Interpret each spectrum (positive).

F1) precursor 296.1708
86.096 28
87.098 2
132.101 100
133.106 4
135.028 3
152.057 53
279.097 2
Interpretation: Ion formula probably C12H26NO7+. This scan alone may not settle the call. (p = 0.81). RT = 0.5 min

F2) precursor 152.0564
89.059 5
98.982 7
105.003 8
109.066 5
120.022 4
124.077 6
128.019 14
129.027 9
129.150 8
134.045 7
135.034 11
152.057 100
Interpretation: Mass differences fit H2O to 134.045. Ion formula probably C5H6N5O+. RT = 0.5 min

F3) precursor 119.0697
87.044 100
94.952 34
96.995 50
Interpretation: Mass differences fit CH4O to 87.044. C5H11O3+; most likely C5H10O3 as [M+H]+. No structure assigned. (p = 0.85). RT = 0.6 min.
Chance of each structure for C5H10O3 [M+H]+: COC(=O)CC(C)O 38%; 2-Methoxyethyl acetate, COCCOC(C)=O 7%; not listed 55%

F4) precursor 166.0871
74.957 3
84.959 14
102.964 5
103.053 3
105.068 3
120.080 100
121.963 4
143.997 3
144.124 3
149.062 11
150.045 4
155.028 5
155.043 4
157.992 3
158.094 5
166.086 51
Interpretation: [M+H]+ of C9H11NO2; best candidate, uncertain: Phenylalanine, NC(Cc1ccccc1)C(=O)O. This scan alone may not settle the call. (p = 0.56). RT = 0.7 min.
Chance of each structure for C9H11NO2 [M+H]+: Phenylalanine, NC(Cc1ccccc1)C(=O)O 56%; not listed 44%

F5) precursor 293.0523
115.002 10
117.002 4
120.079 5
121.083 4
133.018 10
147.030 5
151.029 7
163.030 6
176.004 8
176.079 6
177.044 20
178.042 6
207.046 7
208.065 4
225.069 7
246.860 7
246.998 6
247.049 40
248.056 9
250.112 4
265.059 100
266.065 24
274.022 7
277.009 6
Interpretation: Reads as metal adduct ion. (p = 0.55). RT = 1.1 min

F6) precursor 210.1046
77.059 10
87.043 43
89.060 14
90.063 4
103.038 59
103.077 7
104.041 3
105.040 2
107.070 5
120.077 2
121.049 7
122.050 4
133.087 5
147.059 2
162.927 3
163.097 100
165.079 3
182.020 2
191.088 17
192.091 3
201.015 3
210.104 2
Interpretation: No formula scored well. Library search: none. RT = 1.1 min

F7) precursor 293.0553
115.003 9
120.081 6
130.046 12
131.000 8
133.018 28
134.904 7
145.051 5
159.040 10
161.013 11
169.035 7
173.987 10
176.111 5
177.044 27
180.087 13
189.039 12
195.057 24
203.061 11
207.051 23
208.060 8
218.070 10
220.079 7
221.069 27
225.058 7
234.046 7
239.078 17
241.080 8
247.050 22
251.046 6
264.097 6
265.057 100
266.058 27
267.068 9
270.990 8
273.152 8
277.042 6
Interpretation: Mass differences fit CH2O2 to 247.050, C5H8O4 to 161.013. Ion formula probably C16H9N2O4+. RT = 1.1 min

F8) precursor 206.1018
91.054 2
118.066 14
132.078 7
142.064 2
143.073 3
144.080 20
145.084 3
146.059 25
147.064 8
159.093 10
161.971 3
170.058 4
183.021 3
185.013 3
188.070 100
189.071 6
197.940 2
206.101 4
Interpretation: Tentatively Tryptophan, NC(Cc1c[nH]c2ccccc12)C(=O)O or a related isomer (C11H12N2O2, [M+H]+). The selected precursor is its M+1 isotope peak. (p = 0.50). RT = 1.7 min

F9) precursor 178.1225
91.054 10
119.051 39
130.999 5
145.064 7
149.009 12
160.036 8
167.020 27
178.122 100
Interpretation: The ion is C11H16NO+. This scan alone may not settle the call. RT = 1.8 min

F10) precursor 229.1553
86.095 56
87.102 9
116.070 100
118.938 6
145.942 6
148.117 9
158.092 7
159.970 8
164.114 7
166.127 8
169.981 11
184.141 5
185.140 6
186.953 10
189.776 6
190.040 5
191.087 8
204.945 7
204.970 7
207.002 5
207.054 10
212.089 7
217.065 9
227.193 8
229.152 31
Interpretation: C11H21N2O3+; most likely C11H20N2O3 as [M+H]+. No structure assigned. Likely class: Carboxylic acids and derivatives. (p = 0.81). RT = 1.9 min.
Chance of each structure for C11H20N2O3 [M+H]+: H-Ile-Pro-OH, CCC(C)C(N)C(=O)N1CCCC1C(=O)O 18%; Leucylproline, CC(C)CC(N)C(=O)N1CCCC1C(=O)O 12%; not listed 70%

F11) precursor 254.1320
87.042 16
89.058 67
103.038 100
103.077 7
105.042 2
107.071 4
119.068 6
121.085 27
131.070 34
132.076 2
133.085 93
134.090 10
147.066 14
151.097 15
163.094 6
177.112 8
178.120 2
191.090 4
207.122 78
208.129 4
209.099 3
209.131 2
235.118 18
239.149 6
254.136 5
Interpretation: Fragments with one fitting formula: 121.085 C5H13O3+, 103.038 C4H7O3+. No formula scored well. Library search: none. RT = 1.9 min

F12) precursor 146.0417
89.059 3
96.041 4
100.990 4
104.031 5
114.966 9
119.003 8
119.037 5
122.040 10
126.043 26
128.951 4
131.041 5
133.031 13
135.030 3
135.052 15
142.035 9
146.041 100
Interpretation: Mass differences fit C2H2O to 104.031. No formula scored well. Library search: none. RT = 2.0 min

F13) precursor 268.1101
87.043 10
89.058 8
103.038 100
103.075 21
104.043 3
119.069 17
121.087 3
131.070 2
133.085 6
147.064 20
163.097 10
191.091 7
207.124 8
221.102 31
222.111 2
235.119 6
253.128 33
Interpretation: No formula scored well. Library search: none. RT = 2.0 min

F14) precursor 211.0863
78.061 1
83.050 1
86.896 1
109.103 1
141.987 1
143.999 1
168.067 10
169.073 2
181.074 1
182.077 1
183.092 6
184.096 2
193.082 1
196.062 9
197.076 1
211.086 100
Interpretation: Mass differences fit CO to 183.092. C13H11N2O+; most likely C13H10N2O as [M+H]+. No structure assigned. This scan alone may not settle the call. (p = 0.90). RT = 2.0 min.
Chance of each structure: Pyocyanin, C[n+]1c2ccccc2nc2c([O-])cccc21 as [M+H]+ 39%; C[n+]1c2ccccc2nc2cc(O)ccc21 as [M]+ 3%; not listed 58%

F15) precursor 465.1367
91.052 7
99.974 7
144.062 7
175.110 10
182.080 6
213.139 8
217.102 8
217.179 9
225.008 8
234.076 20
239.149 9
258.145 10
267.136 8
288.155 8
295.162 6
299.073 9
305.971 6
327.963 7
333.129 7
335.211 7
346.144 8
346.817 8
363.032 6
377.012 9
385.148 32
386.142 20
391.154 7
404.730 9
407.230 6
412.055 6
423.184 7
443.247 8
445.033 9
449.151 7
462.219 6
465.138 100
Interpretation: Ion formula probably C20H26NaO11+. This scan alone may not settle the call. RT = 2.2 min

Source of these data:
Source: Homo sapiens
Instrument: maXis impact HD
Extract: 90% ethanol-water
Material: stool (fecal swab)
Method: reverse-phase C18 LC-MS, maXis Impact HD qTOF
Title: American Gut Phase 1 - Metabolomics
Repository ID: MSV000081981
